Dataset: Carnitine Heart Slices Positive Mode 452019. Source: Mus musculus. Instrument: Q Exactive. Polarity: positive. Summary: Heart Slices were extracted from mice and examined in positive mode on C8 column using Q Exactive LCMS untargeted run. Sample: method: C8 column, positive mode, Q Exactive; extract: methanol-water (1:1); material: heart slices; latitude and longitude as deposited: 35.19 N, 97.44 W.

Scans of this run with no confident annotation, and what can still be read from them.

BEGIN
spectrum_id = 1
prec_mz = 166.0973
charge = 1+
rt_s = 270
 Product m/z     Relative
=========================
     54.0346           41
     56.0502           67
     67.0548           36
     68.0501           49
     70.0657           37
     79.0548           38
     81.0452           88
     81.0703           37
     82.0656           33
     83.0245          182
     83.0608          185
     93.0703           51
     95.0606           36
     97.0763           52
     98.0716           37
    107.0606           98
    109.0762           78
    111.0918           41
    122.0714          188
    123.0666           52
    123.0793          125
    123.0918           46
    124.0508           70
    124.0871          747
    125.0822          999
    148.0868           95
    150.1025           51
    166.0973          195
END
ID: Ion formula probably C8H12N3O+.
Peaks:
54.0346 = C3H4N+
56.0502 = C3H6N+
68.0501 = C4H6N+
81.0452 = C4H5N2+
83.0245 = C3H3N2O+
83.0608 = C4H7N2+
93.0703 = C7H9+
97.0763 = C5H9N2+
107.0606 = C6H7N2+
109.0762 = C6H9N2+
111.0918 = C6H11N2+
122.0714 = C6H8N3+
123.0793 = C6H9N3+•
123.0918 = C7H11N2+
124.0508 = C5H6N3O+
124.0871 = C6H10N3+
148.0868 = C8H10N3+
166.0973 = C8H12N3O+ (precursor)

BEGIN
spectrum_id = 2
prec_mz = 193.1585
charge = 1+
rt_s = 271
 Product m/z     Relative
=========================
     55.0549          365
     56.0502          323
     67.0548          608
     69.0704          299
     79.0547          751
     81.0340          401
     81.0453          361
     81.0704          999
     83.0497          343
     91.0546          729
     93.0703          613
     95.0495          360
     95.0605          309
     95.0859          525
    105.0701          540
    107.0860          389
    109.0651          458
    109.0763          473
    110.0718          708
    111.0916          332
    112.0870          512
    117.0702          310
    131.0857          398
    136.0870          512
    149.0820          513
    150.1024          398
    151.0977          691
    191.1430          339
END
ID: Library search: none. No confident formula. By mass alone: 150.1024 C8H12N3+, 136.0870 C7H10N3+, 109.0651 C7H9O+, 107.0860 C8H11+, 105.0701 C8H9+, 95.0859 C7H11+, 95.0495 C6H7O+, 93.0703 C7H9+, 91.0546 C7H7+, 83.0497 C5H7O+, 81.0704 C6H9+, 81.0340 C5H5O+, 79.0547 C6H7+, 69.0704 C5H9+, 67.0548 C5H7+, 55.0549 C4H7+. Commonly read as 91.0546 (benzyl or tropylium), though other structures fit.

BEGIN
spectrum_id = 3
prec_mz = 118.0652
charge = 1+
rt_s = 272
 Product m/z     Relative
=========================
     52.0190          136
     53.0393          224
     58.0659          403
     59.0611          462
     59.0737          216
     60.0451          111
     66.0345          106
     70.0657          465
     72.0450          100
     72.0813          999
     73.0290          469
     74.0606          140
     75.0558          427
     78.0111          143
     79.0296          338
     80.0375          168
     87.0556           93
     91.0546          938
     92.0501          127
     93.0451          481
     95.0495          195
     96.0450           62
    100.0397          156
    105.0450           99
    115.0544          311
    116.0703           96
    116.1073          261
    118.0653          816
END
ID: Composition C8H8N+; not identified further. This scan alone may not settle the call.

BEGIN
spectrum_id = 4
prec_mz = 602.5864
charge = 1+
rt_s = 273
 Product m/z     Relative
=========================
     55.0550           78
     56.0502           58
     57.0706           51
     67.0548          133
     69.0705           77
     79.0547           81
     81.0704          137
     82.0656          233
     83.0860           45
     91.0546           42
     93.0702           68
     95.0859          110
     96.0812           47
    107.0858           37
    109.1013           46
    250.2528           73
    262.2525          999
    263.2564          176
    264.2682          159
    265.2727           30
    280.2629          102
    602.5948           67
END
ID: Composition C40H76NO2+; not identified further.

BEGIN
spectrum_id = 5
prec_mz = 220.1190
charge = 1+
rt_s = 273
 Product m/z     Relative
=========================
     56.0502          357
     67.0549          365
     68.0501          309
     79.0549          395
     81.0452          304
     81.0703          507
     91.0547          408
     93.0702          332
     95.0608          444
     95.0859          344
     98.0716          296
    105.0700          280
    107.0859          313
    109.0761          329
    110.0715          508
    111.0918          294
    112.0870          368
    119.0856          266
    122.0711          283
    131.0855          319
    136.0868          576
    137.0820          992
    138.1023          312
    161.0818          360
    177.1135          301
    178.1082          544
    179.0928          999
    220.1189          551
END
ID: Ion formula probably C10H14N5O+.
Peaks:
56.0502 = C3H6N+
67.0549 = C5H7+
68.0501 = C4H6N+
79.0549 = C6H7+
81.0452 = C4H5N2+
81.0703 = C6H9+
91.0547 = C7H7+
93.0702 = C7H9+
95.0608 = C5H7N2+
95.0859 = C7H11+
98.0716 = C4H8N3+
109.0761 = C6H9N2+
110.0715 = C5H8N3+
111.0918 = C6H11N2+
112.0870 = C5H10N3+
122.0711 = C6H8N3+
136.0868 = C7H10N3+
137.0820 = C6H9N4+
138.1023 = C7H12N3+
161.0818 = C8H9N4+
179.0928 = C8H11N4O+
220.1189 = C10H14N5O+ (precursor)

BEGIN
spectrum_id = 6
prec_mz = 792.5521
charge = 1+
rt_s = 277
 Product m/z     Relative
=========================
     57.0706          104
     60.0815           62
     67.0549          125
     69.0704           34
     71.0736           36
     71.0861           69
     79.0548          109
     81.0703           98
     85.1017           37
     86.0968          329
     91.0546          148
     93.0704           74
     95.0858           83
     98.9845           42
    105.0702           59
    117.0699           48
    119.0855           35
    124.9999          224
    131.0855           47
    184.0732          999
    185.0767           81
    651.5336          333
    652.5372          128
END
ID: Ion formula probably C45H79NO8P+. Likely class: Glycerophospholipids.
Peaks:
57.0706 = C4H9+
60.0815 = C3H10N+
67.0549 = C5H7+
71.0861 = C5H11+
79.0548 = C6H7+
81.0703 = C6H9+
86.0968 = C5H12N+
91.0546 = C7H7+
93.0704 = C7H9+
95.0858 = C7H11+
98.9845 = H4O4P+
105.0702 = C8H9+
117.0699 = C9H9+
124.9999 = C2H6O4P+
131.0855 = C10H11+
184.0732 = C5H15NO4P+

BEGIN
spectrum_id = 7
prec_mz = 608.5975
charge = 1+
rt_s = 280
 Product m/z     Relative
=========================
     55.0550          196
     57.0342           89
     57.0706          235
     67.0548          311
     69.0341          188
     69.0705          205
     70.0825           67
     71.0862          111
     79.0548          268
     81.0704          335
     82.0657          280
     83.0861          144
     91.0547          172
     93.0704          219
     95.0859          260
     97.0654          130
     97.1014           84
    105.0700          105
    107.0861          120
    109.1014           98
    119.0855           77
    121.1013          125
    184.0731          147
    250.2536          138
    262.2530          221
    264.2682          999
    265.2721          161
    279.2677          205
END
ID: A weak lead: Cer 39:1;O2, C39H77NO3, [M+H]+.
Peaks:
55.0550 = C4H7+
57.0342 = C3H5O+
57.0706 = C4H9+
67.0548 = C5H7+
69.0341 = C4H5O+
69.0705 = C5H9+
71.0862 = C5H11+
79.0548 = C6H7+
81.0704 = C6H9+
82.0657 = C5H8N+
83.0861 = C6H11+
91.0547 = C7H7+
93.0704 = C7H9+
95.0859 = C7H11+
97.0654 = C6H9O+
97.1014 = C7H13+
105.0700 = C8H9+
107.0861 = C8H11+
109.1014 = C8H13+
119.0855 = C9H11+
121.1013 = C9H13+
250.2536 = C17H32N+
262.2530 = C18H32N+
264.2682 = C18H34N+

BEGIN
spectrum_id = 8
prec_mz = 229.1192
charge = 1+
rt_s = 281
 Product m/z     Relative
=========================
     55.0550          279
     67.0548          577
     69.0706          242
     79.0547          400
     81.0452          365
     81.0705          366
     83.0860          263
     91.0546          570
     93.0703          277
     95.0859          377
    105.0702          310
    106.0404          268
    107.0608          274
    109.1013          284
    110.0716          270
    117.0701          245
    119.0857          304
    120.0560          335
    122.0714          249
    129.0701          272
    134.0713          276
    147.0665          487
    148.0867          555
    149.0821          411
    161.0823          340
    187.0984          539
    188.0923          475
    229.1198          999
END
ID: Ion formula probably C11H13N6+. This spectrum alone may not be enough to confirm it.
Peaks:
55.0550 = C4H7+
67.0548 = C5H7+
69.0706 = C5H9+
79.0547 = C6H7+
81.0452 = C4H5N2+
81.0705 = C6H9+
91.0546 = C7H7+
93.0703 = C7H9+
95.0859 = C7H11+
106.0404 = C5H4N3+
107.0608 = C6H7N2+
110.0716 = C5H8N3+
120.0560 = C6H6N3+
122.0714 = C6H8N3+
134.0713 = C7H8N3+
147.0665 = C7H7N4+
148.0867 = C8H10N3+
149.0821 = C7H9N4+
161.0823 = C8H9N4+
187.0984 = C10H11N4+
229.1198 = C11H13N6+ (precursor)

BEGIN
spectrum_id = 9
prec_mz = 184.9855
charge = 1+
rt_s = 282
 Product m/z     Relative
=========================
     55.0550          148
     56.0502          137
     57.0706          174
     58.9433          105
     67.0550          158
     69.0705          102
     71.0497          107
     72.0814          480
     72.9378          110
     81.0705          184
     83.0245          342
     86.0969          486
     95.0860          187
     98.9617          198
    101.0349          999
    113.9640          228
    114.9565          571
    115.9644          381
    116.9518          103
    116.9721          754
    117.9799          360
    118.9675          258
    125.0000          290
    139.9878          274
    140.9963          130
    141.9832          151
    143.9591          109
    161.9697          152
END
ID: Reads as inorganic or metal-containing ion. This scan alone may not settle the call.

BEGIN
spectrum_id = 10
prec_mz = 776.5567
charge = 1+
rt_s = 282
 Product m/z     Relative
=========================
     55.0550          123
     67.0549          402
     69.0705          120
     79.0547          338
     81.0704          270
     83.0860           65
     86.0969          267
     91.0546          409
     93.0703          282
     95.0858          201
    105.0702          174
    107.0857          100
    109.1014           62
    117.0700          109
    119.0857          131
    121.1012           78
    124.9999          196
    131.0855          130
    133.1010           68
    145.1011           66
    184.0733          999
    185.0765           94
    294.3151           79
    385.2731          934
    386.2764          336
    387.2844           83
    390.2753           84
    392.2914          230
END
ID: Ion formula probably C45H79NO7P+. Likely class: Glycerophospholipids.
Peaks:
55.0550 = C4H7+
67.0549 = C5H7+
69.0705 = C5H9+
79.0547 = C6H7+
81.0704 = C6H9+
83.0860 = C6H11+
86.0969 = C5H12N+
91.0546 = C7H7+
93.0703 = C7H9+
95.0858 = C7H11+
105.0702 = C8H9+
107.0857 = C8H11+
109.1014 = C8H13+
117.0700 = C9H9+
119.0857 = C9H11+
121.1012 = C9H13+
124.9999 = C2H6O4P+
131.0855 = C10H11+
133.1010 = C10H13+
145.1011 = C11H13+
184.0733 = C5H15NO4P+
294.3151 = C20H40N+
385.2731 = C18H42O6P+

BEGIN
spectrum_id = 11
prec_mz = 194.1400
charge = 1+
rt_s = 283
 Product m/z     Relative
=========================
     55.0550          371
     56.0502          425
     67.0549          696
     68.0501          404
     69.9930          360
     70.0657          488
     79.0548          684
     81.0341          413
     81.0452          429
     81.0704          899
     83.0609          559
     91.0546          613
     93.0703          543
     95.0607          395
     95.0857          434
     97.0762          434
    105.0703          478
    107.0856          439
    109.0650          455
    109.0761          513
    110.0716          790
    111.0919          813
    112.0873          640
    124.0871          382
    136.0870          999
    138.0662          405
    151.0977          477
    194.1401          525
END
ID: Ion formula probably C9H16N5+. This scan alone may not settle the call.
Peaks:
55.0550 = C4H7+
56.0502 = C3H6N+
67.0549 = C5H7+
68.0501 = C4H6N+
70.0657 = C4H8N+
79.0548 = C6H7+
81.0452 = C4H5N2+
81.0704 = C6H9+
83.0609 = C4H7N2+
95.0607 = C5H7N2+
97.0762 = C5H9N2+
109.0761 = C6H9N2+
110.0716 = C5H8N3+
111.0919 = C6H11N2+
112.0873 = C5H10N3+
124.0871 = C6H10N3+
136.0870 = C7H10N3+
151.0977 = C7H11N4+
194.1401 = C9H16N5+ (precursor)

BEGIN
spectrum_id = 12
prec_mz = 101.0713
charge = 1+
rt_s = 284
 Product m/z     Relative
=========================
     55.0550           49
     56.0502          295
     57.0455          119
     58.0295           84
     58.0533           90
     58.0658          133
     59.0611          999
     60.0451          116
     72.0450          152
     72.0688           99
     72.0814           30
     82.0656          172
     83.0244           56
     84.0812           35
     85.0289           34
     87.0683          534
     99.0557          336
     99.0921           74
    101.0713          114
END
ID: Ion C4H9N2O+, likely [M+H]+ of C4H8N2O; structure open.
Peaks:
56.0502 = C3H6N+
57.0455 = C2H5N2+
58.0295 = C2H4NO+
58.0658 = C3H8N+
59.0611 = C2H7N2+
60.0451 = C2H6NO+
72.0450 = C3H6NO+
101.0713 = C4H9N2O+ (precursor)

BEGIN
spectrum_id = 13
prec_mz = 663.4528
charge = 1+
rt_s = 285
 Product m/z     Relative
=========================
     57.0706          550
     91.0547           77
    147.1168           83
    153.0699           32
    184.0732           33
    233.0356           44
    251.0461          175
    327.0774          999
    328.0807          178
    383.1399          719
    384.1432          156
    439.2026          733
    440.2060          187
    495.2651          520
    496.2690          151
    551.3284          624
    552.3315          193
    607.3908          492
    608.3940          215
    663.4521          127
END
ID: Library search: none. No confident formula. By mass alone: 147.1168 C11H15+, 91.0547 C7H7+, 57.0706 C4H9+.

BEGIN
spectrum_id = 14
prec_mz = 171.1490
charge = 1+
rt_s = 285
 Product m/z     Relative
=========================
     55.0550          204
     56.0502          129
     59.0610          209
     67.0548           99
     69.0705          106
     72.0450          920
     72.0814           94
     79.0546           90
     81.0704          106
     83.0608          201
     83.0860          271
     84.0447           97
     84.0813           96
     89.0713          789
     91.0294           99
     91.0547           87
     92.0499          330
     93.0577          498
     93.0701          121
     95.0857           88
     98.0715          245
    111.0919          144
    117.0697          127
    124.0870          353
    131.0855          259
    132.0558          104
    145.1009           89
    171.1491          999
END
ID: Ion C9H19N2O+, likely [M+H]+ of C9H18N2O; structure open.
Peaks:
55.0550 = C4H7+
56.0502 = C3H6N+
59.0610 = C2H7N2+
67.0548 = C5H7+
69.0705 = C5H9+
72.0450 = C3H6NO+
72.0814 = C4H10N+
79.0546 = C6H7+
81.0704 = C6H9+
83.0608 = C4H7N2+
83.0860 = C6H11+
84.0447 = C4H6NO+
84.0813 = C5H10N+
89.0713 = C3H9N2O+
91.0547 = C7H7+
92.0499 = C6H6N+
93.0577 = C6H7N+•
93.0701 = C7H9+
95.0857 = C7H11+
111.0919 = C6H11N2+
171.1491 = C9H19N2O+ (precursor)

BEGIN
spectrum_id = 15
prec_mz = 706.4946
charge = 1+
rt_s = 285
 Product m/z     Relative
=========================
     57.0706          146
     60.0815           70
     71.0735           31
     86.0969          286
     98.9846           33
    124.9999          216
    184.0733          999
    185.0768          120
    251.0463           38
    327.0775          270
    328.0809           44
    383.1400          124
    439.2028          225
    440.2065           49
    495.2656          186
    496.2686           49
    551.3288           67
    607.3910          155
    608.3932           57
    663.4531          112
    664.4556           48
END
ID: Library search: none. No confident formula. By mass alone: 86.0969 C5H12N+, 60.0815 C3H10N+, 57.0706 C4H9+.

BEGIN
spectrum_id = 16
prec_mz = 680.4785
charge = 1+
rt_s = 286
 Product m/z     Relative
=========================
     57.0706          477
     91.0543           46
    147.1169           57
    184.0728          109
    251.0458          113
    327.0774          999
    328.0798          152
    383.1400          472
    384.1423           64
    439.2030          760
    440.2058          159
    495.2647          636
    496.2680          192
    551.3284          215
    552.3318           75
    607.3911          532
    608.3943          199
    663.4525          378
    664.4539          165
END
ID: Ion formula probably C42H67NO4P+.

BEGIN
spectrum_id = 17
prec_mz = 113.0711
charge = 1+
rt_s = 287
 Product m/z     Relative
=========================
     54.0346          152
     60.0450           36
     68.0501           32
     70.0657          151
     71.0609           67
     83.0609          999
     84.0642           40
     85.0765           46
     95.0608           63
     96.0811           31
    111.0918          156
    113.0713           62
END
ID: Ion C5H9N2O+, likely [M+H]+ of C5H8N2O; structure open.
Peaks:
54.0346 = C3H4N+
70.0657 = C4H8N+
71.0609 = C3H7N2+
83.0609 = C4H7N2+
85.0765 = C4H9N2+
95.0608 = C5H7N2+
113.0713 = C5H9N2O+ (precursor)

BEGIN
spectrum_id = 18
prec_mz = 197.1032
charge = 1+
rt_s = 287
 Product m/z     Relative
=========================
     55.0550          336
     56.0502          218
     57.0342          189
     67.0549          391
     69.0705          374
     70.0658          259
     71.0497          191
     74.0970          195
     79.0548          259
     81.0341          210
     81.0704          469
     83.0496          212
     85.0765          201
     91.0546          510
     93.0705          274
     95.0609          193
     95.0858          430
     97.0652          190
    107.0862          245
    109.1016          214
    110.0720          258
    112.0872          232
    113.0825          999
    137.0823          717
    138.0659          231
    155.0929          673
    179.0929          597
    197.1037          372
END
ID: Ion formula probably C8H13N4O2+.
Peaks:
55.0550 = C4H7+
56.0502 = C3H6N+
57.0342 = C3H5O+
67.0549 = C5H7+
69.0705 = C5H9+
70.0658 = C4H8N+
71.0497 = C4H7O+
79.0548 = C6H7+
81.0341 = C5H5O+
81.0704 = C6H9+
83.0496 = C5H7O+
85.0765 = C4H9N2+
95.0609 = C5H7N2+
97.0652 = C6H9O+
110.0720 = C5H8N3+
112.0872 = C5H10N3+
113.0825 = C4H9N4+
137.0823 = C6H9N4+
138.0659 = C6H8N3O+
155.0929 = C6H11N4O+
179.0929 = C8H11N4O+
197.1037 = C8H13N4O2+ (precursor)

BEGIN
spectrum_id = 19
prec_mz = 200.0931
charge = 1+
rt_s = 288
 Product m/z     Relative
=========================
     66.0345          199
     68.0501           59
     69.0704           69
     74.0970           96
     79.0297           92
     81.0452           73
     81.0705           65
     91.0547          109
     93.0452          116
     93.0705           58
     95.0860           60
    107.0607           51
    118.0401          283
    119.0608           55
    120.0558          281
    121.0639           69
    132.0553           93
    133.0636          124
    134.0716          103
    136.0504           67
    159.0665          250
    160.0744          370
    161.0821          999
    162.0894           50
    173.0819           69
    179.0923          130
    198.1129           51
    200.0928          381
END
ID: Ion formula probably C10H10N5+. This spectrum alone may not be enough to confirm it.
Peaks:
66.0345 = C4H4N+
68.0501 = C4H6N+
79.0297 = C4H3N2+
81.0452 = C4H5N2+
91.0547 = C7H7+
93.0452 = C5H5N2+
107.0607 = C6H7N2+
118.0401 = C6H4N3+
119.0608 = C7H7N2+
120.0558 = C6H6N3+
132.0553 = C7H6N3+
133.0636 = C7H7N3+•
134.0716 = C7H8N3+
159.0665 = C8H7N4+
160.0744 = C8H8N4+•
161.0821 = C8H9N4+
173.0819 = C9H9N4+
200.0928 = C10H10N5+ (precursor)
